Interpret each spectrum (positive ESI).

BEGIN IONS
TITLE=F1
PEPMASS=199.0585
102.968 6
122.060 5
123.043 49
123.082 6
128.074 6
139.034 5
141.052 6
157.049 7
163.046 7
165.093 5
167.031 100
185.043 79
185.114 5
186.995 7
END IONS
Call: C7H12NaO5+; most likely C7H12O5 as [M+Na]+. No structure assigned. tR 0.9 min.
Peak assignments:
  167.031 C6H8NaO4+ loss of CH4O
  157.049 C7H9O4+ loss of H3NaO
  141.052 C5H10NaO3+ loss of C2H2O2
  123.043 C5H8NaO2+ loss of C2H4O3

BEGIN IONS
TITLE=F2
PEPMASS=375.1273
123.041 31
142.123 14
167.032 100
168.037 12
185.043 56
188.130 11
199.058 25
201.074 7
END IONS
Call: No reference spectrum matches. No confident formula. tR 0.9 min.

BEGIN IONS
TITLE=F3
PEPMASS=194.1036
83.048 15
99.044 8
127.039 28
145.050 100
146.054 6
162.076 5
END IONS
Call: Tentative composition C7H16NO5+. Another ion of the same compound would help confirm this. tR 0.9 min.
Peak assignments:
  162.076 C6H12NO4+ loss of CH4O
  145.050 C6H9O4+ loss of CH7NO
  127.039 C6H7O3+ loss of CH9NO2
  99.044 C5H7O2+ loss of C2H9NO3

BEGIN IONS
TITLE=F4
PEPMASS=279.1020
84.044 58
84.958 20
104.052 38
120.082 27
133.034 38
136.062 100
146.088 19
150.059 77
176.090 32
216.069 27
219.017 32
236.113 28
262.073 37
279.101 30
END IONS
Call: Tentatively gamma-Glutamylmethionine, CSCCC(NC(=O)CCC(N)C(=O)O)C(=O)O or a related isomer (C10H18N2O5S, [M+H]+). tR 0.9 min.
Chance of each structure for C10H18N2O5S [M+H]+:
  gamma-Glutamylmethionine, CSCCC(NC(=O)CCC(N)C(=O)O)C(=O)O 0.43
  CCOC(=O)C(CS)NC(=O)CCC(N)C(=O)O 0.13
  NC(CCC(=O)NC(CCCS)C(=O)O)C(=O)O (in silico) 0.03
  none of these 0.41
Peak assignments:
  279.101 C10H19N2O5S+ (precursor)
  216.069 C9H14NO3S+ loss of CH5NO2
  150.059 C5H12NO2S+ loss of C5H7NO3
  136.062 C4H10NO4+ loss of C6H9NOS
  104.052 C4H10NS+ loss of C6H9NO5
  84.044 C4H6NO+ loss of C6H13NO4S

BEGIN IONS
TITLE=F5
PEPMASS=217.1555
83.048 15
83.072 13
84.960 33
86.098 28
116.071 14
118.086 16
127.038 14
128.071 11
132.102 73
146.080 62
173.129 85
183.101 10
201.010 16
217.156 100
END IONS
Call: Tentative composition C10H21N2O3+. Class: Carboxylic acids and derivatives. tR 0.9 min.
Peak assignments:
  217.156 C10H21N2O3+ (precursor)
  173.129 C8H17N2O2+ loss of C2H4O
  146.080 C6H12NO3+ loss of C4H9N
  132.102 C6H14NO2+ loss of C4H7NO
  128.071 C6H10NO2+ loss of C4H11NO
  118.086 C5H12NO2+ loss of C5H9NO
  116.071 C5H10NO2+ loss of C5H11NO
  83.048 C5H7O+ loss of C5H14N2O2

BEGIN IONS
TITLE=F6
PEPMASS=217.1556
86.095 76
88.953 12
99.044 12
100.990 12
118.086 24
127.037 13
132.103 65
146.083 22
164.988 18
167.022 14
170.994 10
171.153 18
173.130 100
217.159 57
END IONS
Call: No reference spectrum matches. No confident formula. Low-mass fragments fit 118.086 C5H12NO2+, 99.044 C5H7O2+. tR 1.0 min.

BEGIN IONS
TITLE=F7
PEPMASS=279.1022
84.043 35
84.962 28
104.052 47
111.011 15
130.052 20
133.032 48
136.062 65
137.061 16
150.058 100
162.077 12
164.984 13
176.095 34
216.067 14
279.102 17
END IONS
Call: Tentatively gamma-Glutamylmethionine, CSCCC(NC(=O)CCC(N)C(=O)O)C(=O)O (C10H18N2O5S, [M+H]+). tR 1.0 min.
Chance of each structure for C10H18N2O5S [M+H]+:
  gamma-Glutamylmethionine, CSCCC(NC(=O)CCC(N)C(=O)O)C(=O)O 0.52
  none of these 0.48
Peak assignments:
  279.102 C10H19N2O5S+ (precursor)
  176.095 C10H12N2O+•
  162.077 C6H12NO4+ loss of C4H7NOS
  150.058 C5H12NO2S+ loss of C5H7NO3
  137.061 C8H9O2+ loss of C2H10N2O3S
  133.032 C5H9O2S+ loss of C5H10N2O3
  130.052 C8H6N2+•
  111.011 C2H7O3S+ loss of C8H12N2O2

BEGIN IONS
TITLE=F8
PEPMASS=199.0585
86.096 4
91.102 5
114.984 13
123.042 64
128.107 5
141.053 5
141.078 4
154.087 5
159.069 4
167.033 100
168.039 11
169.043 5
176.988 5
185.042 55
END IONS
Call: C7H12NaO5+; most likely C7H12O5 as [M+Na]+. No structure assigned. This scan alone may not settle the call. tR 1.0 min.
Peak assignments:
  185.042 C6H10NaO5+ loss of CH2
  167.033 C6H8NaO4+ loss of CH4O
  123.042 C5H8NaO2+ loss of C2H4O3

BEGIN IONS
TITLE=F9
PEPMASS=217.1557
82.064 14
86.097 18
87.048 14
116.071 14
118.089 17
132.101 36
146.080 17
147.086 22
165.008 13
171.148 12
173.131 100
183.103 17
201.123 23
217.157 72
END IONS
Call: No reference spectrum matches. No confident formula. Low-mass fragments fit 116.071 C5H10NO2+, 86.097 C5H12N+. Possible markers: 86.097 (leucine or isoleucine immonium). tR 1.0 min.

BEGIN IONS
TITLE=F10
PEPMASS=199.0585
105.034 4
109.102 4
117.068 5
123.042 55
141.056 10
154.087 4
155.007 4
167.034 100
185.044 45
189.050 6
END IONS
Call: Ion formula C7H12NaO5+; adduct and structure open. This scan alone may not settle the call. Much of the strong signal is not assigned to this ion. tR 1.0 min.

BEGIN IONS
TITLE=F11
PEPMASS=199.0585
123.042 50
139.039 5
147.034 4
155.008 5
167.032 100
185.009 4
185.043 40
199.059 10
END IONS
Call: Tentative composition C7H12NaO5+. This scan alone may not settle the call. tR 1.0 min.
Peak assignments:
  199.059 C7H12NaO5+ (precursor)
  185.043 C6H10NaO5+ loss of CH2
  167.032 C6H8NaO4+ loss of CH4O
  139.039 C7H7O3+ loss of H5NaO2
  123.042 C5H8NaO2+ loss of C2H4O3

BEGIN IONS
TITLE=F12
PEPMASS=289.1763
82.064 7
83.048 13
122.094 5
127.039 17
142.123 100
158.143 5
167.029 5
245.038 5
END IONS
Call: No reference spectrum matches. Ranked ion formulas (unconfirmed): C13H25N2O5+ (score 0.14, explains 35%). Low-mass fragments fit 142.123 C8H16NO+, 127.039 C6H7O3+. tR 1.0 min.

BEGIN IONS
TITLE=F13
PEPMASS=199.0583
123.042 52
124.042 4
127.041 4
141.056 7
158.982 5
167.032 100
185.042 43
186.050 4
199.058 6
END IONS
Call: C7H12NaO5+; most likely C7H12O5 as [M+Na]+. No structure assigned. tR 1.0 min.
Peak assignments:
  199.058 C7H12NaO5+ (precursor)
  185.042 C6H10NaO5+ loss of CH2
  167.032 C6H8NaO4+ loss of CH4O
  141.056 C7H9O3+ loss of H3NaO2
  123.042 C5H8NaO2+ loss of C2H4O3

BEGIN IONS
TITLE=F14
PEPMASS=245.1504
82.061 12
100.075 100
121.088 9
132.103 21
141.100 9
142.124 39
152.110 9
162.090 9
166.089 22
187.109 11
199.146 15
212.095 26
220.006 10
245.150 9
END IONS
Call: C11H21N2O4+; most likely C11H20N2O4 as [M+H]+. No structure assigned. tR 1.0 min.
Peak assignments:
  245.150 C11H21N2O4+ (precursor)
  187.109 C8H15N2O3+ loss of C3H6O
  142.124 C8H16NO+ loss of C3H5NO3
  132.103 C6H14NO2+ loss of C5H7NO2
  100.075 C5H10NO+ loss of C6H11NO3

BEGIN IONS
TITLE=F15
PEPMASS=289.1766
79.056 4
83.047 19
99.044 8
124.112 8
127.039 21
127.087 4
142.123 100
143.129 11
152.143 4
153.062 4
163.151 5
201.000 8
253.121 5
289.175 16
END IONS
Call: Tentative composition C13H25N2O5+. tR 1.0 min.
Peak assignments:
  289.175 C13H25N2O5+ (precursor)
  152.143 C10H18N+ loss of C3H7NO5
  142.123 C8H16NO+ loss of C5H9NO4
  127.087 C6H11N2O+ loss of C7H14O4
  127.039 C6H7O3+ loss of C7H18N2O2
  124.112 C8H14N+ loss of C5H11NO5
  99.044 C5H7O2+ loss of C8H18N2O3

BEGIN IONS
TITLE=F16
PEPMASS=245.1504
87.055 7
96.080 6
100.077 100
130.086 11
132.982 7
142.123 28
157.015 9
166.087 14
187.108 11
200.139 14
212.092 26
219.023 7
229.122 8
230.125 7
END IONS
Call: C11H21N2O4+; most likely C11H20N2O4 as [M+H]+. No structure assigned. tR 1.0 min.
Peak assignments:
  187.108 C8H15N2O3+ loss of C3H6O
  166.087 C9H12NO2+ loss of C2H9NO2
  142.123 C8H16NO+ loss of C3H5NO3
  130.086 C6H12NO2+ loss of C5H9NO2
  100.077 C5H10NO+ loss of C6H11NO3
  87.055 C3H7N2O+ loss of C8H14O3

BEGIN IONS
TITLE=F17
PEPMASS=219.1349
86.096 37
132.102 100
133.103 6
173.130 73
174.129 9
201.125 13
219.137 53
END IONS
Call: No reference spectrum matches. No confident formula. Neutral losses: H2O to 201.125, CH2O2 to 173.130. Low-mass fragments fit 86.096 C5H12N+. Possible markers: 86.096 (leucine or isoleucine immonium). tR 1.1 min.

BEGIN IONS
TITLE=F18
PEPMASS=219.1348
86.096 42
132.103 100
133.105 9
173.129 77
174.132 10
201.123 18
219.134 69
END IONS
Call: Tentatively Serylleucine, CC(C)CC(NC(=O)C(N)CO)C(=O)O or a related isomer (C9H18N2O4, [M+H]+). Class: Carboxylic acids and derivatives. tR 1.1 min.
Chance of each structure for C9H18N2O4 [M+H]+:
  Serylleucine, CC(C)CC(NC(=O)C(N)CO)C(=O)O 0.68
  Ser-Ile, CCC(C)C(NC(=O)C(N)CO)C(=O)O 0.05
  none of these 0.27
Peak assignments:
  219.134 C9H19N2O4+ (precursor)
  201.123 C9H17N2O3+ loss of H2O
  173.129 C8H17N2O2+ loss of CH2O2
  132.103 C6H14NO2+ loss of C3H5NO2
  86.096 C5H12N+ loss of C4H7NO4

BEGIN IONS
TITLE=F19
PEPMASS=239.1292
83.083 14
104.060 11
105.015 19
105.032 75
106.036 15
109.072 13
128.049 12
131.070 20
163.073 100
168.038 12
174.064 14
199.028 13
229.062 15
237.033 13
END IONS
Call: Ion formula C13H19O4+; adduct and structure open. This scan alone may not settle the call. Much of the strong signal is not assigned to this ion. tR 1.1 min.

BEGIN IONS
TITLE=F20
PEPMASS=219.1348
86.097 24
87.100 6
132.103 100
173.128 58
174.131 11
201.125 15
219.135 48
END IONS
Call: Tentatively Serylleucine, CC(C)CC(NC(=O)C(N)CO)C(=O)O or a related isomer (C9H18N2O4, [M+H]+). Class: Carboxylic acids and derivatives. tR 1.1 min.
Chance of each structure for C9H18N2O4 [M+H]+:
  Serylleucine, CC(C)CC(NC(=O)C(N)CO)C(=O)O 0.69
  Ser-Ile, CCC(C)C(NC(=O)C(N)CO)C(=O)O 0.05
  none of these 0.26
Peak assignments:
  219.135 C9H19N2O4+ (precursor)
  201.125 C9H17N2O3+ loss of H2O
  173.128 C8H17N2O2+ loss of CH2O2
  132.103 C6H14NO2+ loss of C3H5NO2
  86.097 C5H12N+ loss of C4H7NO4

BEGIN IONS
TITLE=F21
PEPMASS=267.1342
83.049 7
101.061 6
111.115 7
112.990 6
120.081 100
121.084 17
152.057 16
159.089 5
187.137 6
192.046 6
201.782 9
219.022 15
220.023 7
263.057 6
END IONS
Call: Tentative composition C13H19N2O4+. Possibly formed in the source. tR 1.1 min.
Peak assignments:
  120.081 C8H10N+ loss of C5H9NO4
  83.049 C5H7O+ loss of C8H12N2O3

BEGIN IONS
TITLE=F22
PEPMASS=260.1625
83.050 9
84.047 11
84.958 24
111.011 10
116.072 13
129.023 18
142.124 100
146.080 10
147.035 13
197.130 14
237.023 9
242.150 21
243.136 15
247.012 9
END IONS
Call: Tentative composition C11H22N3O4+. This scan alone may not settle the call. tR 1.1 min.
Peak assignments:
  242.150 C11H20N3O3+ loss of H2O
  142.124 C8H16NO+ loss of C3H6N2O3
  83.050 C5H7O+ loss of C6H15N3O3

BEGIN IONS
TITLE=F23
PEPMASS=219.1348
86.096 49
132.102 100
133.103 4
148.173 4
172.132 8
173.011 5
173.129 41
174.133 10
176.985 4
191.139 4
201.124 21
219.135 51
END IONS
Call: Tentatively Serylleucine, CC(C)CC(NC(=O)C(N)CO)C(=O)O or a related isomer (C9H18N2O4, [M+H]+). tR 1.1 min.
Chance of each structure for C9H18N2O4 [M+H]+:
  Serylleucine, CC(C)CC(NC(=O)C(N)CO)C(=O)O 0.67
  Ser-Ile, CCC(C)C(NC(=O)C(N)CO)C(=O)O 0.05
  none of these 0.28
Peak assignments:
  219.135 C9H19N2O4+ (precursor)
  201.124 C9H17N2O3+ loss of H2O
  191.139 C8H19N2O3+ loss of CO
  173.129 C8H17N2O2+ loss of CH2O2
  132.102 C6H14NO2+ loss of C3H5NO2
  86.096 C5H12N+ loss of C4H7NO4

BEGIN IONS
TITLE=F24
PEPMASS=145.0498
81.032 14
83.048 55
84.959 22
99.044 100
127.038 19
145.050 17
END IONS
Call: Ion formula C6H9O4+; adduct and structure open. This scan alone may not settle the call. tR 1.1 min.

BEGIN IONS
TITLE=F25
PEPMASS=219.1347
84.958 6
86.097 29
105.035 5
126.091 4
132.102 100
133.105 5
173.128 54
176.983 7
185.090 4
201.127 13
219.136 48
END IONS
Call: C9H19N2O4+; most likely C9H18N2O4 as [M+H]+. No structure assigned. Class: Carboxylic acids and derivatives. This scan alone may not settle the call. tR 1.1 min.
Chance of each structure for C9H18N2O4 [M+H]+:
  Serylleucine, CC(C)CC(NC(=O)C(N)CO)C(=O)O 0.39
  Ser-Ile, CCC(C)C(NC(=O)C(N)CO)C(=O)O 0.13
  CC(C)CC(NC(=O)C(O)CN)C(=O)O 0.05
  none of these 0.43
Peak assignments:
  219.136 C9H19N2O4+ (precursor)
  173.128 C8H17N2O2+ loss of CH2O2
  132.102 C6H14NO2+ loss of C3H5NO2
  126.091 C7H12NO+ loss of C2H7NO3
  86.097 C5H12N+ loss of C4H7NO4

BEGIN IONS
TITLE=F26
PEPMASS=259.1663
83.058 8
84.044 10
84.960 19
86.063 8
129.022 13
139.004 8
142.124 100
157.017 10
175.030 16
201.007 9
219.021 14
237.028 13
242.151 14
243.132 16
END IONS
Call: C12H23N2O4+; most likely C12H22N2O4 as [M+H]+. No structure assigned. This scan alone may not settle the call. tR 1.2 min.
Peak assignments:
  142.124 C8H16NO+ loss of C4H7NO3
  84.044 C4H6NO+ loss of C8H17NO3

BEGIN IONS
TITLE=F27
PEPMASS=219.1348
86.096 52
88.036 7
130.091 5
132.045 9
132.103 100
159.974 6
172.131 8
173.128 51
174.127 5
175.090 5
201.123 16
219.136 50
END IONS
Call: Tentatively Serylleucine, CC(C)CC(NC(=O)C(N)CO)C(=O)O or a related isomer (C9H18N2O4, [M+H]+). tR 1.2 min.
Chance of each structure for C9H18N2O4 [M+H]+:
  Serylleucine, CC(C)CC(NC(=O)C(N)CO)C(=O)O 0.67
  Ser-Ile, CCC(C)C(NC(=O)C(N)CO)C(=O)O 0.05
  none of these 0.28
Peak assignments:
  219.136 C9H19N2O4+ (precursor)
  201.123 C9H17N2O3+ loss of H2O
  173.128 C8H17N2O2+ loss of CH2O2
  132.103 C6H14NO2+ loss of C3H5NO2
  86.096 C5H12N+ loss of C4H7NO4

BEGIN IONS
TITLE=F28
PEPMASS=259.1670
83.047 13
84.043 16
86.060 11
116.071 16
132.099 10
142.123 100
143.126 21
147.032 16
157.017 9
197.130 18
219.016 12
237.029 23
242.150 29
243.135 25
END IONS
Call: C12H23N2O4+; most likely C12H22N2O4 as [M+H]+. No structure assigned. This scan alone may not settle the call. tR 1.2 min.
Peak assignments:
  243.135 C11H19N2O4+ loss of CH4
  197.130 C10H17N2O2+ loss of C2H6O2
  142.123 C8H16NO+ loss of C4H7NO3
  116.071 C5H10NO2+ loss of C7H13NO2
  86.060 C4H8NO+ loss of C8H15NO3

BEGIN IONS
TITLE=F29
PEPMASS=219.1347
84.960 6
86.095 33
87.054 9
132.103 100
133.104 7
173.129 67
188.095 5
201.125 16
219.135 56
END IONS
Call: Tentatively Serylleucine, CC(C)CC(NC(=O)C(N)CO)C(=O)O or a related isomer (C9H18N2O4, [M+H]+). This scan alone may not settle the call. tR 1.2 min.
Chance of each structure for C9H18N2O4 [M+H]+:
  Serylleucine, CC(C)CC(NC(=O)C(N)CO)C(=O)O 0.39
  CC(C)CC(NC(=O)C(O)CN)C(=O)O 0.04
  none of these 0.57
Peak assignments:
  219.135 C9H19N2O4+ (precursor)
  173.129 C8H17N2O2+ loss of CH2O2
  132.103 C6H14NO2+ loss of C3H5NO2

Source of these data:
Species: Homo sapiens
MS platform: maXis
Preparation in this study: Stool extracted with 90% ethanol, diluted 2x, injected in 50% methanol; C18 reversed-phase UHPLC, Bruker maXis Impact QTOF, positive mode LC-MS/MS.
This injection: extract: 90% ethanol; treatment: antibiotic use: <6 months; material: stool; cesarean delivery: No; clinical group: rotavirus vaccine responder
Project: CMI - UVA Fecal Metabolomics Rotavirus Dataset
Keywords: CMI, GNPS, Fecal, Metabolomics
Accession: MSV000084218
